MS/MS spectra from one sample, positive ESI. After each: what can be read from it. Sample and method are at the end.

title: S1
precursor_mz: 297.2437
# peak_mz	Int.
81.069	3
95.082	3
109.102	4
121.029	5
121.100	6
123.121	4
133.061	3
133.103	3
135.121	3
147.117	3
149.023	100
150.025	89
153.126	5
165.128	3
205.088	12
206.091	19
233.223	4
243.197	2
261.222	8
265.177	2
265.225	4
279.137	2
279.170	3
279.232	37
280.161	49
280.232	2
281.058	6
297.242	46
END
Neutral losses: H2O to 279.232. Retention time: 0.9 min.

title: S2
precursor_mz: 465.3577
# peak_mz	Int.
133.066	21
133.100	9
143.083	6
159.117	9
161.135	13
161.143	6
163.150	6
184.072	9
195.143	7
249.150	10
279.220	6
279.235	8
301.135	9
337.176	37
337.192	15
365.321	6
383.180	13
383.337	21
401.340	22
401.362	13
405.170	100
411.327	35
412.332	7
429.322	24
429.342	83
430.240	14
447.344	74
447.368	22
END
Best ion formula, uncertain: C28H49O5+. Retention time: 1.1 min.

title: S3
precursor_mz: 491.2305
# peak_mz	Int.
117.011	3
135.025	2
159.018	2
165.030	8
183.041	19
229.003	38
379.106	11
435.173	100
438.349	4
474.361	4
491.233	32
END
Best ion formula, uncertain: C23H41O7P2+. Retention time: 1.8 min.

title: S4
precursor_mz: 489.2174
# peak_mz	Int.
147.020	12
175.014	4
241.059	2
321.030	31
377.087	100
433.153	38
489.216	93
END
Best ion formula, uncertain: C23H39O7P2+. This ion alone may not settle the call. Retention time: 2.2 min.

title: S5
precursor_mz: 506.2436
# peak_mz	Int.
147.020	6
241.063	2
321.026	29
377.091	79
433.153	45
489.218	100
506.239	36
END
Likely formula C23H38O7P2 ([M+NH4]+, ion C23H42NO7P2+). Retention time: 2.2 min.
Possible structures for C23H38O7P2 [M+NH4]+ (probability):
CC(C)(C)c1cc(C(C)(C)C)c(OP2OCC3(CO2)COP(=O)(O)OC3)c(C(C)(C)C)c1 (in silico) (0.18)
none of these (0.82)
Fragment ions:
506.239 precursor
433.153 C19H31O7P2+
377.091 C15H23O7P2+
321.026 C11H15O7P2+
147.020 C5H8O3P+

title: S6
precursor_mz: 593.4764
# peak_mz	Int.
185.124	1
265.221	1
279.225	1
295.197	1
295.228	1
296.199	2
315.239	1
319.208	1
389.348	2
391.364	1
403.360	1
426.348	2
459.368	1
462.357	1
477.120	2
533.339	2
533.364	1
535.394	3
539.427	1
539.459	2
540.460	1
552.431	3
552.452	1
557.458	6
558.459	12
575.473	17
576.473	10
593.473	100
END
Best ion formula, uncertain: C36H65O6+. A better scan would help confirm this. Retention time: 2.3 min.

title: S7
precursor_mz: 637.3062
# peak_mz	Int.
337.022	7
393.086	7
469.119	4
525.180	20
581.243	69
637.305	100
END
Best ion formula, uncertain: C33H51O8P2+. This ion alone may not settle the call. Retention time: 2.6 min.
Fragment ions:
637.305 precursor
581.243 C29H43O8P2+
525.180 C25H35O8P2+
393.086 C15H23O8P2+
337.022 C11H15O8P2+

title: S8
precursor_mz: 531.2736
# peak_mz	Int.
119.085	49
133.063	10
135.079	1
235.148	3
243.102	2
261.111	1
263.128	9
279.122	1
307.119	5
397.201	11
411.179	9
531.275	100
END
Best ion formula, uncertain: C33H39O6+. This ion alone may not settle the call. Retention time: 2.6 min.
Fragment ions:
531.275 precursor
411.179 C24H27O6+
397.201 C24H29O5+
263.128 C15H19O4+
235.148 C18H19+
133.063 C9H9O+
119.085 C9H11+

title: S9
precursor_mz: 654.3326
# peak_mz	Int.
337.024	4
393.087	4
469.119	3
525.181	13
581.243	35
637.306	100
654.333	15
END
Tentatively CC(C)(C)c1ccc(OP2(=O)OCC3(CO2)COP(=O)(Oc2ccc(C(C)(C)C)cc2C(C)(C)C)OC3)c(C(C)(C)C)c1 (C33H50O8P2, [M+NH4]+). Retention time: 2.7 min.
Possible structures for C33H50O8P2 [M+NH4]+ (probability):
CC(C)(C)c1ccc(OP2(=O)OCC3(CO2)COP(=O)(Oc2ccc(C(C)(C)C)cc2C(C)(C)C)OC3)c(C(C)(C)C)c1 (0.63)
none of these (0.37)
Fragment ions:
654.333 precursor
637.306 C33H51O8P2+
581.243 C29H43O8P2+
525.181 C25H35O8P2+
393.087 C15H23O8P2+

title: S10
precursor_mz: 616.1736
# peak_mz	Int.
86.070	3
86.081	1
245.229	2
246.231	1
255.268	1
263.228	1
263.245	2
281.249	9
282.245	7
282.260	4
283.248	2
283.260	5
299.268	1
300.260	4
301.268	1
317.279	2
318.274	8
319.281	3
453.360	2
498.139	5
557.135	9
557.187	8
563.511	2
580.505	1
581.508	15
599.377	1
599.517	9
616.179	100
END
Fragments with one fitting formula: 86.070 C3H8N3+. Retention time: 3.0 min.

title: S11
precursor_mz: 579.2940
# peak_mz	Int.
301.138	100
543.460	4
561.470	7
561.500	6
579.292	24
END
Best ion formula, uncertain: C32H44NaO8+. A better scan would help confirm this. Retention time: 3.0 min.

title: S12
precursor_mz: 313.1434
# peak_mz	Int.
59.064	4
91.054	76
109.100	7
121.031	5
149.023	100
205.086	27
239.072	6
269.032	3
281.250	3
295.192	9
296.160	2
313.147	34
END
Likely Benzyl butyl phthalate, CCCCOC(=O)c1ccccc1C(=O)OCc1ccccc1 or a close isomer (C19H20O4, [M+H]+). Retention time: 3.0 min.
Possible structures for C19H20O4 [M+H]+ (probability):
Benzyl butyl phthalate, CCCCOC(=O)c1ccccc1C(=O)OCc1ccccc1 (0.45)
none of these (0.55)
Fragment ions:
205.086 C12H13O3+
149.023 C8H5O3+
109.100 C8H13+
91.054 C7H7+

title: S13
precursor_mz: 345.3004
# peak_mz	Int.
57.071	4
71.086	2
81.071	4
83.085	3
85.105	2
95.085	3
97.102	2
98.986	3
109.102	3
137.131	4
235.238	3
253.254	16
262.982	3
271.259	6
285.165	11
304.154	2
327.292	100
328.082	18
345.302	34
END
Best ion formula, uncertain: C20H41O4+. A better scan would help confirm this. Retention time: 3.1 min.

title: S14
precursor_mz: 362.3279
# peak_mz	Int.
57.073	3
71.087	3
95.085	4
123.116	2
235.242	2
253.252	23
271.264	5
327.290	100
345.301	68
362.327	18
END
Likely the lipid MG 17:0 (C20H40O4, [M+NH4]+). Retention time: 3.1 min.
Fragment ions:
362.327 precursor
345.301 C20H41O4+
327.290 C20H39O3+
271.264 C17H35O2+
253.252 C17H33O+

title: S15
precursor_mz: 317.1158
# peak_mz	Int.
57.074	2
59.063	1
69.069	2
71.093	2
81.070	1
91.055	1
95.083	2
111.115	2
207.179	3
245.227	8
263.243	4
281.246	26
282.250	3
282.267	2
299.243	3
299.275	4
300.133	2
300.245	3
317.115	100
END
Best ion formula, uncertain: C16H22KO4+. This ion alone may not settle the call. Retention time: 3.2 min.

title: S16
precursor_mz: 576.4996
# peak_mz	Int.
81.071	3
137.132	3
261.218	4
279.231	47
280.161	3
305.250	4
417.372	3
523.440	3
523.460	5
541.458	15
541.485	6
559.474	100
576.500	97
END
Likely formula C36H62O4 ([M+NH4]+, ion C36H66NO4+). Retention time: 3.8 min.

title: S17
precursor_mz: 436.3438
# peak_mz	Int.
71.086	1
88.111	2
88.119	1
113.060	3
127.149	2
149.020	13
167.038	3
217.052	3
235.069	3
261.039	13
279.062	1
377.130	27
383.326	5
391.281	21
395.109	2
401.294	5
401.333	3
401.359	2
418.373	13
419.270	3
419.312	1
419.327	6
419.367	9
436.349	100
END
Fragments with one fitting formula: 113.060 C6H9O2+, 71.086 C5H11+. Retention time: 3.9 min.

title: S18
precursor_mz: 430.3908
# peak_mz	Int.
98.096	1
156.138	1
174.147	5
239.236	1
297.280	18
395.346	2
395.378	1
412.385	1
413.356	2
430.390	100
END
Best ion formula, uncertain: C25H52NO4+. A better scan would help confirm this. Retention time: 4.0 min.

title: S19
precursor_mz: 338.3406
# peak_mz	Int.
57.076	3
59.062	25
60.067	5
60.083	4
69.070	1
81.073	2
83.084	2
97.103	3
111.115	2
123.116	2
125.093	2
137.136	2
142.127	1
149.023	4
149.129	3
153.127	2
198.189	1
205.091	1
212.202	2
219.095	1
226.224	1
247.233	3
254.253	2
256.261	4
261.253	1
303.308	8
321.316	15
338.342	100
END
Best ion formula, uncertain: C22H44NO+. A better scan would help confirm this. Retention time: 4.3 min.

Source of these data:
Method: reversed-phase LC-MS QTOF positive mode
Run type: pooled QC
Title: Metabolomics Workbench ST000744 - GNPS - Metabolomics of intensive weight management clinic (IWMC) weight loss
